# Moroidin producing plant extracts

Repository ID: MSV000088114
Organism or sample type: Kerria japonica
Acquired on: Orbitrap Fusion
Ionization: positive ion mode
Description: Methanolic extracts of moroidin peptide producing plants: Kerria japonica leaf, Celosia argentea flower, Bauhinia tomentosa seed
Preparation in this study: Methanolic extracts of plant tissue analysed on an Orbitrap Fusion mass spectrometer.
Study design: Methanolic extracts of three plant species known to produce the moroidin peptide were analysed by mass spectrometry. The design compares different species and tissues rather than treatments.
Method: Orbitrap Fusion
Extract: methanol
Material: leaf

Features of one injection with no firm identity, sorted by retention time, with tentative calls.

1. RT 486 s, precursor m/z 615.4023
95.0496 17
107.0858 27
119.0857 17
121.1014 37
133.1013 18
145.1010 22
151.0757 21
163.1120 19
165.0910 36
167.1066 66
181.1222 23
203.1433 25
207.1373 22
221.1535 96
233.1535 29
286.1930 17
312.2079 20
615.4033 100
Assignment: Fragments with one fitting formula: 163.1120 C11H15O+, 151.0757 C9H11O2+, 145.1010 C11H13+, 133.1013 C10H13+, 121.1014 C9H13+, 119.0857 C9H11+, 107.0858 C8H11+, 95.0496 C6H7O+. Candidate ion formulas, none certain: C38H56NaO5+ (95% of fragment height). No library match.

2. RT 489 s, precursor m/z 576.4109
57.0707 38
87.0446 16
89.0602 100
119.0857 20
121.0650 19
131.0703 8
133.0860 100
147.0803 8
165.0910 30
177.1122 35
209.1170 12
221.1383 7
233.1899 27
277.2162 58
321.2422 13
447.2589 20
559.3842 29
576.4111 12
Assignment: Tentatively Anapoe-X-114, CC(C)(C)CC(C)(C)c1ccc(OCCOCCOCCOCCOCCOCCOCCOCCO)cc1 (C30H54O9, [M+NH4]+). Estimated probability 0.54.
Candidates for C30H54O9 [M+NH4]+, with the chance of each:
- Anapoe-X-114, CC(C)(C)CC(C)(C)c1ccc(OCCOCCOCCOCCOCCOCCOCCOCCO)cc1, p=54%
- CCCCCCCCc1ccc(OCCOCCOCCOCCOCCOCCOCCOCCO)cc1, p=11%
- not listed, p=35%
Peak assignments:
- 57.0707 C4H9+
- 87.0446 C4H7O2+
- 89.0602 C4H9O2+
- 119.0857 C9H11+
- 121.0650 C8H9O+
- 131.0703 C6H11O3+
- 133.0860 C6H13O3+
- 147.0803 C10H11O+
- 165.0910 C10H13O2+
- 177.1122 C8H17O4+
- 209.1170 C12H17O3+
- 221.1383 C10H21O5+
- 233.1899 C16H25O+
- 277.2162 C18H29O2+
- 447.2589 C22H39O9+
- 559.3842 C30H55O9+
- 576.4111 C30H58NO9+ precursor

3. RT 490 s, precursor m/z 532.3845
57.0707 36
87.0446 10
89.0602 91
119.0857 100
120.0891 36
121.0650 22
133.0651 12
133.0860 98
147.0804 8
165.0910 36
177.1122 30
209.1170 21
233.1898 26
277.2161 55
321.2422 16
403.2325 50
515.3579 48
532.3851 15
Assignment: Likely CC(C)(C)CC(C)(C)c1ccc(OCCOCCOCCOCCOCCOCCOCCO)cc1 (C28H50O8, [M+NH4]+). Likely class: Benzene and substituted derivatives. Estimated probability 0.77.
Candidates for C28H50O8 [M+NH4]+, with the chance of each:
- CC(C)(C)CC(C)(C)c1ccc(OCCOCCOCCOCCOCCOCCOCCO)cc1, p=77%
- not listed, p=23%
Peak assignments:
- 57.0707 C4H9+ (piece *C(C)(C)C)
- 87.0446 C4H7O2+
- 119.0857 C9H11+
- 121.0650 C8H9O+
- 133.0651 C9H9O+
- 147.0804 C10H11O+
- 165.0910 C10H13O2+
- 209.1170 C12H17O3+
- 233.1898 C16H25O+ (piece *CCOc1ccc(C(C)(C)CC(C)(C)C)cc1)
- 277.2161 C18H29O2+ (piece *CCOCCOc1ccc(C(C)(C)CC(C)(C)C)cc1)
- 403.2325 C20H35O8+ (piece *c1ccc(OCCOCCOCCOCCOCCOCCOCCO)cc1)
- 515.3579 C28H51O8+
- 532.3851 C28H54NO8+ precursor

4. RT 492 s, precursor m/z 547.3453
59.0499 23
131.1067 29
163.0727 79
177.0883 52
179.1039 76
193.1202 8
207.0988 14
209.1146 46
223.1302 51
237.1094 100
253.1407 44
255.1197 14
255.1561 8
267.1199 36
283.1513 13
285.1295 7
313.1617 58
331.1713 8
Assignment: Fragments with one fitting formula: 131.1067 C7H15O2+. No formula scored well. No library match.

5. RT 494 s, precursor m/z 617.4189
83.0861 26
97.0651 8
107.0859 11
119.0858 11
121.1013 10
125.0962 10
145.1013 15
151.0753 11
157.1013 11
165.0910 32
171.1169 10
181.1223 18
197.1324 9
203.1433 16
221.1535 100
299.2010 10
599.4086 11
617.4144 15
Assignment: C40H57O5+; most likely C40H56O5 as [M+H]+. No structure assigned. Likely class: Prenol lipids. Estimated probability 0.87.
Peak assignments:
- 83.0861 C6H11+
- 97.0651 C6H9O+
- 107.0859 C8H11+
- 119.0858 C9H11+
- 121.1013 C9H13+
- 125.0962 C8H13O+
- 145.1013 C11H13+
- 151.0753 C9H11O2+
- 157.1013 C12H13+
- 165.0910 C10H13O2+
- 171.1169 C13H15+
- 181.1223 C11H17O2+
- 197.1324 C15H17+
- 203.1433 C14H19O+
- 221.1535 C14H21O2+
- 299.2010 C20H27O2+
- 599.4086 C40H55O4+
- 617.4144 C40H57O5+ precursor

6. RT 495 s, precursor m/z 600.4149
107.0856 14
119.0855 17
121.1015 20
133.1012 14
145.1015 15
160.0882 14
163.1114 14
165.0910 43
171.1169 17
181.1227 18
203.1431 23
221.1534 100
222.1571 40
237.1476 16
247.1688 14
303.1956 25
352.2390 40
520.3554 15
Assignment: Best ion formula, uncertain: C40H55O4+. What was isolated is the M+1 isotope of that ion. Estimated probability 0.51.

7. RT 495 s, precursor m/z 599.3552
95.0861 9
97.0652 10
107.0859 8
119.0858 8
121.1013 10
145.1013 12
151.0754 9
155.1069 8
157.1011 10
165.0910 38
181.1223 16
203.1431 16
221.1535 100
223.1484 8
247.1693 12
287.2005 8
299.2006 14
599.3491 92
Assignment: Fragments with one fitting formula: 157.1011 C12H13+, 155.1069 C9H15O2+, 151.0754 C9H11O2+, 145.1013 C11H13+, 121.1013 C9H13+, 119.0858 C9H11+, 107.0859 C8H11+, 97.0652 C6H9O+, 95.0861 C7H11+. Candidate ion formulas, none certain: C28H56O11P+ (96% of fragment height); C33H52NaO8+ (96% of fragment height). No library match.

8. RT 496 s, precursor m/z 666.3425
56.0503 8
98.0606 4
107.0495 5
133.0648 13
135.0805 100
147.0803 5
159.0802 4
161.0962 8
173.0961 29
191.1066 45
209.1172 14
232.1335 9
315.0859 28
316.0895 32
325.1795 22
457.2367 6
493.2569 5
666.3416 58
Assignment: Best ion formula, uncertain: C41H48NO7+. Estimated probability 0.68.
Peak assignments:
- 56.0503 C3H6N+
- 98.0606 C5H8NO+
- 107.0495 C7H7O+
- 133.0648 C9H9O+
- 135.0805 C9H11O+
- 147.0803 C10H11O+
- 159.0802 C11H11O+
- 161.0962 C11H13O+
- 173.0961 C12H13O+
- 191.1066 C12H15O2+
- 209.1172 C12H17O3+
- 232.1335 C14H18NO2+
- 315.0859 C17H15O6+
- 325.1795 C21H25O3+
- 457.2367 C30H33O4+
- 666.3416 C41H48NO7+ precursor

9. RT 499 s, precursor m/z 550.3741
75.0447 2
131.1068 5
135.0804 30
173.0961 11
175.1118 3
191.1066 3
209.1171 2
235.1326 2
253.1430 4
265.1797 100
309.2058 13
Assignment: Tentatively CCCCOCCOCC(O)COc1ccc(C(C)(C)c2ccc(OCC(O)COCCCC)cc2)cc1 (C31H48O7, [M+NH4]+). Likely class: Benzene and substituted derivatives. Estimated probability 0.65.
Candidates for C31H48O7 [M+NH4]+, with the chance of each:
- CCCCOCCOCC(O)COc1ccc(C(C)(C)c2ccc(OCC(O)COCCCC)cc2)cc1, p=65%
- CC(C)COCCOCC(O)COc1ccc(C(C)(C)c2ccc(OCC(O)COCC(C)C)cc2)cc1 (in silico), p=3%
- not listed, p=32%
Peak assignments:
- 131.1068 C7H15O2+
- 135.0804 C9H11O+
- 173.0961 C12H13O+
- 253.1430 C14H21O4+
- 265.1797 C16H25O3+
- 309.2058 C18H29O4+

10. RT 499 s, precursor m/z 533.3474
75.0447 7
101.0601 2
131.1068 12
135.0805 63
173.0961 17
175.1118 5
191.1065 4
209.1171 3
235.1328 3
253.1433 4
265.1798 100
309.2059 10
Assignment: Likely CCCCOCCOCC(O)COc1ccc(C(C)(C)c2ccc(OCC(O)COCCCC)cc2)cc1 (C31H48O7, [M+H]+). Likely class: Benzene and substituted derivatives. Estimated probability 0.74.
Candidates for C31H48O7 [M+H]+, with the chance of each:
- CCCCOCCOCC(O)COc1ccc(C(C)(C)c2ccc(OCC(O)COCCCC)cc2)cc1, p=74%
- not listed, p=26%
Peak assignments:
- 75.0447 C3H7O2+
- 131.1068 C7H15O2+
- 135.0805 C9H11O+
- 173.0961 C12H13O+
- 175.1118 C12H15O+
- 253.1433 C14H21O4+
- 265.1798 C16H25O3+ (piece *C(C)(C)c1ccc(OCC(O)COCCCC)cc1)
- 309.2059 C18H29O4+ (piece *C(C)(C)c1ccc(OCC(O)COCCOCCCC)cc1)

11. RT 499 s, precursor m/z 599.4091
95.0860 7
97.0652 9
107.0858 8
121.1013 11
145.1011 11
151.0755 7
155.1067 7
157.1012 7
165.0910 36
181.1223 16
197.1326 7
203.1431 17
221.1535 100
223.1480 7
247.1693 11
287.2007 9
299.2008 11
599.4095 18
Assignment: Best ion formula, uncertain: C40H55O4+. Estimated probability 0.81.
Peak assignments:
- 95.0860 C7H11+
- 97.0652 C6H9O+
- 107.0858 C8H11+
- 121.1013 C9H13+
- 145.1011 C11H13+
- 151.0755 C9H11O2+
- 155.1067 C9H15O2+
- 157.1012 C12H13+
- 165.0910 C10H13O2+
- 181.1223 C11H17O2+
- 197.1326 C15H17+
- 203.1431 C14H19O+
- 221.1535 C14H21O2+
- 223.1480 C17H19+
- 247.1693 C16H23O2+
- 287.2007 C19H27O2+
- 299.2008 C20H27O2+
- 599.4095 C40H55O4+ precursor

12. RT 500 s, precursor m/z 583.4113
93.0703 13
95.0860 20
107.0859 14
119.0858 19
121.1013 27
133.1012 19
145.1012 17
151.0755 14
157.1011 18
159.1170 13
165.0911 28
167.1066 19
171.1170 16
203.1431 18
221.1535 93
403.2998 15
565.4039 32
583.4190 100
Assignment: Fragments with one fitting formula: 171.1170 C13H15+, 165.0911 C10H13O2+, 159.1170 C12H15+, 157.1011 C12H13+, 151.0755 C9H11O2+, 145.1012 C11H13+, 133.1012 C10H13+, 121.1013 C9H13+, 119.0858 C9H11+, 107.0859 C8H11+, 95.0860 C7H11+, 93.0703 C7H9+. No formula scored well. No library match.

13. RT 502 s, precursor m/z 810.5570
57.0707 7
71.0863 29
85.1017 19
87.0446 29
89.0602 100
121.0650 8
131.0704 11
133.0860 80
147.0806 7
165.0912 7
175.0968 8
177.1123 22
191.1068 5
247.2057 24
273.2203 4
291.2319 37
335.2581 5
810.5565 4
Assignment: Tentatively CCCCCCCCCc1ccc(OCCOCCOCCOCCOCCOCCOCCOCCOCCOCCOCCOCCOCCO)cc1 or a related isomer (C41H76O14, [M+NH4]+). Estimated probability 0.52.
Candidates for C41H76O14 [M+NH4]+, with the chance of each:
- CCCCCCCCCc1ccc(OCCOCCOCCOCCOCCOCCOCCOCCOCCOCCOCCOCCOCCO)cc1, p=23%
- CCCCCCC(C)(C)c1ccc(OCCOCCOCCOCCOCCOCCOCCOCCOCCOCCOCCOCCOCCO)cc1, p=5%
- CCC(C)CCC(CC)c1ccc(OCCOCCOCCOCCOCCOCCOCCOCCOCCOCCOCCOCCOCCO)cc1, p=5%
- CCCCCC(C)(CC)c1ccc(OCCOCCOCCOCCOCCOCCOCCOCCOCCOCCOCCOCCOCCO)cc1, p=3%
- not listed, p=64%
Peak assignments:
- 57.0707 C4H9+
- 71.0863 C5H11+
- 85.1017 C6H13+
- 87.0446 C4H7O2+
- 89.0602 C4H9O2+
- 121.0650 C8H9O+
- 131.0704 C6H11O3+
- 133.0860 C6H13O3+
- 147.0806 C10H11O+
- 165.0912 C10H13O2+
- 175.0968 C8H15O4+
- 177.1123 C8H17O4+
- 191.1068 C12H15O2+
- 247.2057 C17H27O+
- 291.2319 C19H31O2+
- 335.2581 C21H35O3+
- 810.5565 C41H80NO14+ precursor

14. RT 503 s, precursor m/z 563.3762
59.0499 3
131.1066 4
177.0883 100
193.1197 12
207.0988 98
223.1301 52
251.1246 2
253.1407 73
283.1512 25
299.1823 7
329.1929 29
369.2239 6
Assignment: Candidate ion formulas, none certain: C27H56NaO10+ (89% of fragment height). The first would be C27H56O10 as [M+Na]+. If C27H56NaO10+: fragment formulas: 329.1929 C15H30NaO6+, 299.1823 C14H28NaO5+, 131.1066 C7H15O2+. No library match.

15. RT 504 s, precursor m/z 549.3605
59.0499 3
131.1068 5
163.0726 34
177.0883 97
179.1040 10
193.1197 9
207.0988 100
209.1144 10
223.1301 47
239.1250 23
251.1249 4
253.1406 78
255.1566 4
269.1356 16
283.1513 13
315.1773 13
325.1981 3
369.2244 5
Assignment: No formula scored well. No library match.
